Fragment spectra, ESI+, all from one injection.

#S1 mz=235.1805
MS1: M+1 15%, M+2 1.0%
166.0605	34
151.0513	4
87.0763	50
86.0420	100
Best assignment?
Ion formula probably C14H23N2O+. Much of the strong signal is not assigned to this ion. Retention time: 18.2 min. CE 35.

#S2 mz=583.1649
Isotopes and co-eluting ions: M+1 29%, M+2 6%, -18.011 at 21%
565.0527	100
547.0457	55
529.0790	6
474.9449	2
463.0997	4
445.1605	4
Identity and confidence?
Ion formula probably C26H31O15+. This ion alone may not settle the call. Much of the strong signal is not assigned to this ion. Retention time: 18.2 min. CE 35.

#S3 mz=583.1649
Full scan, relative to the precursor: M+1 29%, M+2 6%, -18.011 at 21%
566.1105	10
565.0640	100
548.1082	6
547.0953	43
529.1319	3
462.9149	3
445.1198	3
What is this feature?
Ion formula probably C26H31O15+. This ion alone may not settle the call. Much of the strong signal is not assigned to this ion. Retention time: 18.2 min. CE 35.

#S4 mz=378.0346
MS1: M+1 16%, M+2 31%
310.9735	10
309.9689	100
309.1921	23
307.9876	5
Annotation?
Reads as inorganic or metal-containing ion. This scan alone may not settle the call. Estimated probability 0.78. Retention time: 18.2 min. CE 35.

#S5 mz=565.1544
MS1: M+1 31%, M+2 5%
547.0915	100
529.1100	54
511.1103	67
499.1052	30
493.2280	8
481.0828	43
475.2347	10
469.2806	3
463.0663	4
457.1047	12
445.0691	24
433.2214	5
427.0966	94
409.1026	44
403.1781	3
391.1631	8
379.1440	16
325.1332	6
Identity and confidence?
Ion formula probably C26H29O14+. This scan alone may not settle the call. Much of the strong signal is not assigned to this ion. Retention time: 18.2 min. CE 35.

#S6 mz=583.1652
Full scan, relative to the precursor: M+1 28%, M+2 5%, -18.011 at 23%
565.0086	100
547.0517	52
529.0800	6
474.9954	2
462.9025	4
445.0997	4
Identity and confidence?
Ion formula probably C26H31O15+. This ion alone may not settle the call. Much of the strong signal is not assigned to this ion. Retention time: 18.2 min. CE 35.

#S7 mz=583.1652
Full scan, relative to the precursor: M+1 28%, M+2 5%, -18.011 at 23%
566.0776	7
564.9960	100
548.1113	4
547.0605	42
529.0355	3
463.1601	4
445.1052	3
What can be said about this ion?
Ion formula probably C26H31O15+. This ion alone may not settle the call. Much of the strong signal is not assigned to this ion. Retention time: 18.2 min. CE 35.

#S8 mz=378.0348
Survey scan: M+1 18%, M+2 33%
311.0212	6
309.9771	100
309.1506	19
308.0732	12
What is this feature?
Reads as inorganic or metal-containing ion. This scan alone may not settle the call. Estimated probability 0.78. Retention time: 18.3 min. CE 35.

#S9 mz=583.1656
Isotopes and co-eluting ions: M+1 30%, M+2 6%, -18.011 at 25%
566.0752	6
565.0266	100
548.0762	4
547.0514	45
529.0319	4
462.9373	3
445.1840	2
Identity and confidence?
Ion formula probably C26H31O15+. This ion alone may not settle the call. Much of the strong signal is not assigned to this ion. Retention time: 18.3 min. CE 35.

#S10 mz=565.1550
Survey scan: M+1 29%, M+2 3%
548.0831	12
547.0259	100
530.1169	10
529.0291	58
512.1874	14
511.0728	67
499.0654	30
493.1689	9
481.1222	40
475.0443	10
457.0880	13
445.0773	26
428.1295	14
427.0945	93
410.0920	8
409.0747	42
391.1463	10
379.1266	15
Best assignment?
Ion formula probably C26H29O14+. This scan alone may not settle the call. Much of the strong signal is not assigned to this ion. Retention time: 18.3 min. CE 35.

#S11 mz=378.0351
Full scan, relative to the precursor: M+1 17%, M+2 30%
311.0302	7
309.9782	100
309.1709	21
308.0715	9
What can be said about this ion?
Reads as inorganic or metal-containing ion. This scan alone may not settle the call. Estimated probability 0.78. Retention time: 18.3 min. CE 35.

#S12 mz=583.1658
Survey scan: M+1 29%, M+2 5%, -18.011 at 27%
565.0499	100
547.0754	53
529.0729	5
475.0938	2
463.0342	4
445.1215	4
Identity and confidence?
Ion formula probably C26H31O15+. This ion alone may not settle the call. Much of the strong signal is not assigned to this ion. Retention time: 18.3 min. CE 35.

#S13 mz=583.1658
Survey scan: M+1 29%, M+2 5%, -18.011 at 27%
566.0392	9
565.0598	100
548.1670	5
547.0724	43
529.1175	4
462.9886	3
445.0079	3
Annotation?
Ion formula probably C26H31O15+. This ion alone may not settle the call. Much of the strong signal is not assigned to this ion. Retention time: 18.3 min. CE 35.

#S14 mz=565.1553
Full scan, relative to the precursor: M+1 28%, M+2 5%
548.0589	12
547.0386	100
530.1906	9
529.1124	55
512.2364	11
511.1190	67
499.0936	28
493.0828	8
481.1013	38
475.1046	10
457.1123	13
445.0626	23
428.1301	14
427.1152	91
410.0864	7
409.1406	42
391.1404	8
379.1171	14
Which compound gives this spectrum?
Ion formula probably C26H29O14+. This scan alone may not settle the call. Much of the strong signal is not assigned to this ion. Retention time: 18.3 min. CE 35.

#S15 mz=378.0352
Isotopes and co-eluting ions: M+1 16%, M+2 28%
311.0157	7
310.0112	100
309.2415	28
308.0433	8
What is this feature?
Reads as inorganic or metal-containing ion. This scan alone may not settle the call. Estimated probability 0.78. Retention time: 18.3 min. CE 35.

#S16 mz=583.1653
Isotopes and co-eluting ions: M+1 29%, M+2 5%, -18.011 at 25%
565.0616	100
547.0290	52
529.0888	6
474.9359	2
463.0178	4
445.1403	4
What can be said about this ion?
Ion formula probably C26H31O15+. This ion alone may not settle the call. Much of the strong signal is not assigned to this ion. Retention time: 18.3 min. CE 35.

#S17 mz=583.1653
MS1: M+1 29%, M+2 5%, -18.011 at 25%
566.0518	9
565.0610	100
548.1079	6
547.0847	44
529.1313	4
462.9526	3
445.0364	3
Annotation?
Ion formula probably C26H31O15+. This ion alone may not settle the call. Much of the strong signal is not assigned to this ion. Retention time: 18.3 min. CE 35.

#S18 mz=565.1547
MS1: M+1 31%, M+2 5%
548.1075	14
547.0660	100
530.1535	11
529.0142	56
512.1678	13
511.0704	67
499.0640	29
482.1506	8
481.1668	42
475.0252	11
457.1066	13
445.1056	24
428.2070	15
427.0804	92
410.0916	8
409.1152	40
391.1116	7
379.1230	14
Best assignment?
Ion formula probably C26H29O14+. This scan alone may not settle the call. Much of the strong signal is not assigned to this ion. Retention time: 18.3 min. CE 35.

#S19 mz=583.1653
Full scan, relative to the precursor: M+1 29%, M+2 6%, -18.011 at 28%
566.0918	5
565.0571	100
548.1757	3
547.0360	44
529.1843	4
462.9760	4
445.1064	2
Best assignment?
Ion formula probably C26H31O15+. This ion alone may not settle the call. Much of the strong signal is not assigned to this ion. Retention time: 18.4 min. CE 35.

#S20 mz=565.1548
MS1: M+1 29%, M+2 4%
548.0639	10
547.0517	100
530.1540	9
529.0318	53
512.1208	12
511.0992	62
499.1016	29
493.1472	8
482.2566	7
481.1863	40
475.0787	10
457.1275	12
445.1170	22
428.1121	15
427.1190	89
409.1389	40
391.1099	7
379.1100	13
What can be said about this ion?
Ion formula probably C26H29O14+. This scan alone may not settle the call. Much of the strong signal is not assigned to this ion. Retention time: 18.4 min. CE 35.

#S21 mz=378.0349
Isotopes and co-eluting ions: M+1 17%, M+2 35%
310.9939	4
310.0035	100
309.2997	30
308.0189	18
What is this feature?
Reads as inorganic or metal-containing ion. This scan alone may not settle the call. Estimated probability 0.78. Retention time: 18.4 min. CE 35.

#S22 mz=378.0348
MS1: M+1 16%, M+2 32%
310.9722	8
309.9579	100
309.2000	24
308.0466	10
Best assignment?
Reads as inorganic or metal-containing ion. Estimated probability 0.80. Retention time: 18.4 min. CE 35.

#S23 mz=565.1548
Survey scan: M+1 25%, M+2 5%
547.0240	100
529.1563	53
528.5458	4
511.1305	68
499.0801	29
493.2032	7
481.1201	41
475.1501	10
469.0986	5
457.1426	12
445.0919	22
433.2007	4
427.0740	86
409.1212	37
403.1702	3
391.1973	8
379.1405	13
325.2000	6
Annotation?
Ion formula probably C26H29O14+. This scan alone may not settle the call. Much of the strong signal is not assigned to this ion. Retention time: 18.4 min. CE 35.

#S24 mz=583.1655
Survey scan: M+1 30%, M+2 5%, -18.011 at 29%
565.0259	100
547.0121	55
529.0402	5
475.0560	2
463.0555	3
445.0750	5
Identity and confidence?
Ion formula probably C26H31O15+. This ion alone may not settle the call. Much of the strong signal is not assigned to this ion. Retention time: 18.4 min. CE 35.

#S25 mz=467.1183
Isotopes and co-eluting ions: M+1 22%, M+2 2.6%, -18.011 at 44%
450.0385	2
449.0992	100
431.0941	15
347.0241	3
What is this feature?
Ion formula probably C21H23O12+. This ion alone may not settle the call. Much of the strong signal is not assigned to this ion. Retention time: 18.4 min. CE 35.

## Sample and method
Listed for the study as a whole: Jatropha curcas, blank sample
Mass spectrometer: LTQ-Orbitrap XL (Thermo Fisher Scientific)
This injection: isolate: KDRI2022_SE15_JC0002; dev stage: stage 2; tissue: fruit; organism: Jatropha curcas
Dataset: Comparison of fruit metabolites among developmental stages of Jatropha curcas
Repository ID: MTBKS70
